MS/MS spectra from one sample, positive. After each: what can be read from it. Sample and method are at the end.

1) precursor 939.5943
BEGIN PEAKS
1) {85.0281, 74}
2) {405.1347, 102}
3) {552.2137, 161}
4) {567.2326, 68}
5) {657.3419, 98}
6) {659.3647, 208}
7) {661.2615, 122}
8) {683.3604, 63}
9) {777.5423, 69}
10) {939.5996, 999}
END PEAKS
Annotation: Mass differences fit C6H10O5 to 777.5423. Low-mass fragments fit 85.0281 C4H5O2+. No formula scored well. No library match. Retention 629 s.

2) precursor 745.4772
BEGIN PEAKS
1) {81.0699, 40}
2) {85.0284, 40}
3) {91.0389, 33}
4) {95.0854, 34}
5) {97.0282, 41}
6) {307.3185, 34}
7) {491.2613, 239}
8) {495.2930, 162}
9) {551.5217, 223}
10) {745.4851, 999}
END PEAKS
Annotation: Low-mass fragments fit 97.0282 C5H5O2+, 95.0854 C7H11+, 91.0389 C3H7O3+, 85.0284 C4H5O2+, 81.0699 C6H9+. No formula scored well. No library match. Retention 573 s.

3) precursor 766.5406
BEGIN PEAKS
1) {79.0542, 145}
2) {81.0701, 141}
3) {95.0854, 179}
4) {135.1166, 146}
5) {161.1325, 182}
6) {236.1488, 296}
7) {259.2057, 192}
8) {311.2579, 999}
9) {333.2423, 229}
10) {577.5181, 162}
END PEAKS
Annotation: Likely formula C43H76NO8P ([M+H]+, ion C43H77NO8P+). This scan alone may not settle the call. Retention 585 s.
Assigned peaks: 79.0542 C6H7+ | 81.0701 C6H9+ | 95.0854 C7H11+ | 135.1166 C10H15+ | 161.1325 C12H17+ | 236.1488 C10H22NO5+ | 259.2057 C18H27O+ | 311.2579 C19H35O3+ | 333.2423 C21H33O3+ | 577.5181 C37H69O4+

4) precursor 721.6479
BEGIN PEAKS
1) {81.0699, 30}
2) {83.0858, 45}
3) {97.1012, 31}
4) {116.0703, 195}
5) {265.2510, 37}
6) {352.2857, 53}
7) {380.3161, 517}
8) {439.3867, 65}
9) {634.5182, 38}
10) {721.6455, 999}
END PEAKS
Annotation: Low-mass fragments fit 116.0703 C5H10NO2+, 97.1012 C7H13+, 83.0858 C6H11+, 81.0699 C6H9+. Formula candidates: C44H85N2O5+ (score 0.08, explains 72%). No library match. Retention 571 s.

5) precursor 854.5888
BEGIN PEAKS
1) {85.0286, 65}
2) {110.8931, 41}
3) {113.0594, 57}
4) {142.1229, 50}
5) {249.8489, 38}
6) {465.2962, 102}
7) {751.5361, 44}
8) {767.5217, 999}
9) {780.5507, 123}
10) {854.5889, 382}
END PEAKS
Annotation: Tentative composition C52H81NNaO7+. Retention 610 s.
Assigned peaks: 85.0286 C4H5O2+ | 113.0594 C6H9O2+ | 142.1229 C8H16NO+ | 465.2962 C28H42NaO4+ | 780.5507 C49H75NNaO5+ loss of C3H6O2 | 854.5889 precursor

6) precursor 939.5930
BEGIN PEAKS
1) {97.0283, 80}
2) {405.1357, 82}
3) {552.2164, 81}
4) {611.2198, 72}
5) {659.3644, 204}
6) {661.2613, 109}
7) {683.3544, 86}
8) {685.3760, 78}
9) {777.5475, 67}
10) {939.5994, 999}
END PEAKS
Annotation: Low-mass fragments fit 97.0283 C5H5O2+. No formula scored well. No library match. Retention 625 s.

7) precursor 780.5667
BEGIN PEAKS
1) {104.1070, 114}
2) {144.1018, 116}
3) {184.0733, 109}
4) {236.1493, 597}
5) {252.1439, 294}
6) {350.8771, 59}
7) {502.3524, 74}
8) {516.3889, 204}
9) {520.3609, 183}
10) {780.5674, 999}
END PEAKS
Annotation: Low-mass fragments fit 144.1018 C7H14NO2+, 104.1070 C5H14NO+. No formula scored well. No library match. Retention 580 s.

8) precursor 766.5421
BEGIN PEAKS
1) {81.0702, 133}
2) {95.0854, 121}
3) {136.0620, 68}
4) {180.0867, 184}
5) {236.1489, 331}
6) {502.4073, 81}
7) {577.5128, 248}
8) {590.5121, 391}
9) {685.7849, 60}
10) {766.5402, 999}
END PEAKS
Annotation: Likely formula C41H77NO10 ([M+Na]+, ion C41H77NNaO10+). Likely class: Sphingolipids. Another ion of the same compound would help confirm this. Retention 570 s.
Assigned peaks: 81.0702 C6H9+ | 95.0854 C7H11+ | 180.0867 C6H14NO5+ | 236.1489 C10H22NO5+ | 590.5121 C35H69NNaO4+ | 766.5402 precursor

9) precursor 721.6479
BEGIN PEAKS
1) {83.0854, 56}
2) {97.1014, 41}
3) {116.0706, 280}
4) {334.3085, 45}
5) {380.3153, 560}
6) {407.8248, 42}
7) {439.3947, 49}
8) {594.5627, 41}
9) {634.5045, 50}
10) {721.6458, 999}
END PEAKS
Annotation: Low-mass fragments fit 116.0706 C5H10NO2+, 97.1014 C7H13+, 83.0854 C6H11+. No formula scored well. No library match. Retention 578 s.

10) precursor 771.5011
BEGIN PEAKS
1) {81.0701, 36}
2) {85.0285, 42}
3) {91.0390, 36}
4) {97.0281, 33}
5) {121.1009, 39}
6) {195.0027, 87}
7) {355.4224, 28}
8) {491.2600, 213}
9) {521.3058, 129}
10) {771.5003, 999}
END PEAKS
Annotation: Low-mass fragments fit 121.1009 C9H13+, 97.0281 C5H5O2+, 91.0390 C3H7O3+, 85.0285 C4H5O2+, 81.0701 C6H9+. No formula scored well. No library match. Retention 592 s.

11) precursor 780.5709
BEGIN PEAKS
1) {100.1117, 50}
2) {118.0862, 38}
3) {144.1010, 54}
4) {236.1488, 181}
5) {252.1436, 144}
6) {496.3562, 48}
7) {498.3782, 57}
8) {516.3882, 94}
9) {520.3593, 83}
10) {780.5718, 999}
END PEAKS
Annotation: Low-mass fragments fit 118.0862 C5H12NO2+, 100.1117 C6H14N+. No formula scored well. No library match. Retention 576 s.

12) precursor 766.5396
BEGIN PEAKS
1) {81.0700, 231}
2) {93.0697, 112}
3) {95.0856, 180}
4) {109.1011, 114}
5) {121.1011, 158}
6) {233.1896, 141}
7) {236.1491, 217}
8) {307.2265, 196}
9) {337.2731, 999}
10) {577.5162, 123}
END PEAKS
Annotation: Tentative composition C43H77NO8P+. This scan alone may not settle the call. Retention 593 s.
Assigned peaks: 81.0700 C6H9+ | 93.0697 C7H9+ | 95.0856 C7H11+ | 109.1011 C8H13+ | 121.1011 C9H13+ | 233.1896 C16H25O+ | 236.1491 C10H22NO5+ | 307.2265 C19H31O3+ | 337.2731 C21H37O3+

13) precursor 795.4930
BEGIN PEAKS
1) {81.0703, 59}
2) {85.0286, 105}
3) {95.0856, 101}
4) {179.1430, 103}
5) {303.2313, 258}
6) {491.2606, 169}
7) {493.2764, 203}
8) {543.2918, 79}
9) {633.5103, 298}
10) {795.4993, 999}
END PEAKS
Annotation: Low-mass fragments fit 95.0856 C7H11+, 85.0286 C4H5O2+, 81.0703 C6H9+. No formula scored well. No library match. Retention 572 s.

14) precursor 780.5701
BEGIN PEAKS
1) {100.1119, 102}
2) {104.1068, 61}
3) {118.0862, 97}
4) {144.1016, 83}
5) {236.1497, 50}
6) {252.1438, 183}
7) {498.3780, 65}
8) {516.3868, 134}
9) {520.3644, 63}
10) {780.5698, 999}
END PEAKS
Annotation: Low-mass fragments fit 144.1016 C7H14NO2+, 118.0862 C5H12NO2+, 104.1068 C5H14NO+, 100.1119 C6H14N+. No formula scored well. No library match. Retention 570 s.

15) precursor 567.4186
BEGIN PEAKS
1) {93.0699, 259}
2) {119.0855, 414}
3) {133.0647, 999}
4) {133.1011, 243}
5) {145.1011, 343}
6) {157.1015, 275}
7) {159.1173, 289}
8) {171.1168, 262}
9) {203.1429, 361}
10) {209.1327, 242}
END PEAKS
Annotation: Tentatively 4'-hydroxyechinenone, CC(C=CC=C(C)C=CC1=C(C)C(=O)CCC1(C)C)=CC=CC=C(C)C=CC=C(C)C=CC1=C(C)C(O)CCC1(C)C or a related isomer (C40H54O2, [M+H]+). Likely class: Prenol lipids. Retention 576 s.
Assigned peaks: 93.0699 C7H9+ | 119.0855 C9H11+ | 133.0647 C9H9O+ | 133.1011 C10H13+ | 145.1011 C11H13+ | 157.1015 C12H13+ | 159.1173 C12H15+ | 171.1168 C13H15+ | 203.1429 C14H19O+ | 209.1327 C16H17+
Structure candidates for C40H54O2 [M+H]+, most likely first: 3'-Hydroxyechinenone, CC(C=CC=C(C)C=CC1=C(C)CC(O)CC1(C)C)=CC=CC=C(C)C=CC=C(C)C=CC1=C(C)C(=O)CCC1(C)C: 0.17 | 4'-hydroxyechinenone, CC(C=CC=C(C)C=CC1=C(C)C(=O)CCC1(C)C)=CC=CC=C(C)C=CC=C(C)C=CC1=C(C)C(O)CCC1(C)C: 0.10 | CC(C=CC=C(C)C=CC1=C(C)C(=O)CCC1(C)C)=CC=CC=C(C)C=CC=C(C)C=CC1=C(C)CCC(O)C1(C)C: 0.04 | none of these: 0.69

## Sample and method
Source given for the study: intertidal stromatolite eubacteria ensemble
MS platform: Q Exactive
Preparation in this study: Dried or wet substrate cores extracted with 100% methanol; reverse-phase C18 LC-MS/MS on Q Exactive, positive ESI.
Sample: material: stromatolite substrate core; method: C18 reverse phase, positive ESI, Q Exactive; time: day 1; extract: methanol (100%); core depth: top; setting: Middle of pool
Project: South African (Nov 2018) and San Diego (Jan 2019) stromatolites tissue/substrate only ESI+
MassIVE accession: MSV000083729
